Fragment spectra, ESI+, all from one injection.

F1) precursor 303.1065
81.0337|22(C5H5O+) 85.0286|9(C4H5O2+) 97.0293|6(C5H5O2+) 99.0440|15(C5H7O2+) 100.0757|30 101.0598|100(C5H9O2+) 109.0285|11(C6H5O2+) 111.0453|7 127.0391|16(C6H7O3+) 143.0356|6 213.0393|15(C9H9O6+ (loss of C4H10O2)) 231.0538|7 244.0621|10 285.1008|9
What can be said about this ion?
Ion formula probably C13H19O8+. This ion alone may not settle the call. tR 0.6 min.

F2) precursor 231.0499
81.0336|81(C5H5O+) 84.9598|77 85.0285|100(C4H5O2+) 87.0079|45(C3H3O3+) 97.0285|60(C5H5O2+) 99.0450|44(C5H7O2+) 109.0284|69(C6H5O2+) 127.0392|75(C6H7O3+) 155.0486|44 176.9406|39 189.0420|53 198.0469|52 204.9361|34 208.9588|46
What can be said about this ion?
Ion formula probably C9H11O7+. tR 0.6 min.
Candidates, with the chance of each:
0.43 O=C(O)CC(=O)OCC1OC(O)C(O)C(O)C1O as [M+H-2H2O]+
0.04 O=C1CC(=O)OC2C(O)C(O)OC(CO1)C2O as [M+H-H2O]+
0.53 none of these

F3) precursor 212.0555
88.0758|9 110.0601|54(C6H8NO+) 111.0441|36(C6H7O2+) 138.0550|77(C7H8NO2+ (loss of C2H2O3)) 139.0390|100(C7H7O3+ (loss of C2H3NO2)) 139.0605|6 140.0424|11 166.0499|30(C8H8NO3+ (loss of CH2O2)) 181.1334|7
What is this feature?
Likely DIMBOA, COc1ccc2c(c1)OC(O)C(=O)N2O (C9H9NO5, [M+H]+). tR 0.6 min.
Candidates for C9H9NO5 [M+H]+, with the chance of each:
0.74 DIMBOA, COc1ccc2c(c1)OC(O)C(=O)N2O
0.03 2,5-dihydroxy-7-methoxy-4H-1,4-benzoxazin-3-one, COc1cc(O)c2c(c1)OC(O)C(=O)N2
0.23 none of these

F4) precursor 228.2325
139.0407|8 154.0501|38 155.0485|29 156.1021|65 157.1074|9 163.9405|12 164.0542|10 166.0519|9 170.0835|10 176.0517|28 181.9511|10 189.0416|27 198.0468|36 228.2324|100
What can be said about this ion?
Ion formula probably C14H30NO+. This scan alone may not settle the call. Much of the strong signal is not assigned to this ion. tR 0.6 min.

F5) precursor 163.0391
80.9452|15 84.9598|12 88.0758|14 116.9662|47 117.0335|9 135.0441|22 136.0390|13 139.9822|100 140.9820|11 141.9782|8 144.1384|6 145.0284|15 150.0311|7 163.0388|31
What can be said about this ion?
Ion formula probably C9H7O3+. Much of the strong signal is not assigned to this ion. tR 0.6 min.

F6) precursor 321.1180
81.0337|49(C5H5O+) 85.0285|48(C4H5O2+) 87.0078|14(C3H3O3+) 97.0284|41(C5H5O2+) 99.0441|37(C5H7O2+) 101.0597|72(C5H9O2+) 109.0285|50(C6H5O2+) 127.0390|100(C6H7O3+) 128.0425|9 161.0730|6 177.0071|10 199.0965|9(C10H15O4+) 213.0393|9 231.0502|21(C9H11O7+ (loss of C4H10O2))
Best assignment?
C13H21O9+; most likely C13H20O9 as [M+H]+. No structure assigned. tR 0.7 min.

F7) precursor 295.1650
84.9598|7 86.0965|100(C5H12N+) 87.0997|6 232.9280|8 250.9377|5 295.1646|60(precursor)
Annotation?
Tentatively Ile-Tyr, CCC(C)C(N)C(=O)NC(Cc1ccc(O)cc1)C(=O)O or a related isomer (C15H22N2O4, [M+H]+). tR 0.7 min.
Candidates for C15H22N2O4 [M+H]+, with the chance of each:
0.15 H-Leu-Tyr-OH, CC(C)CC(N)C(=O)NC(Cc1ccc(O)cc1)C(=O)O
0.05 Ile-Tyr, CCC(C)C(N)C(=O)NC(Cc1ccc(O)cc1)C(=O)O
0.80 none of these

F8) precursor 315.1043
84.9606|9 153.0524|100(C6H10NaO3+) 154.0572|5 185.0448|12(C8H9O5+) 232.9300|5 315.1044|43(precursor)
What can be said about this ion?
Ion formula probably C12H20NaO8+. This scan alone may not settle the call. tR 0.7 min.

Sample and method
Species: Zea mays with Bacillus subtilis
Instrument: Q-Exactive
Study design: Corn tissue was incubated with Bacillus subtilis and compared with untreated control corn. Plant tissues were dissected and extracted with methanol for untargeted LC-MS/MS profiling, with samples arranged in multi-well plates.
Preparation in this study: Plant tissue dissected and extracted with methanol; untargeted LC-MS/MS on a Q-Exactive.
Extract: methanol
Material: corn plant tissue
Treatment: Bacillus subtilis inoculation
Data set: Corn-Bacillus Interaction V
Tags: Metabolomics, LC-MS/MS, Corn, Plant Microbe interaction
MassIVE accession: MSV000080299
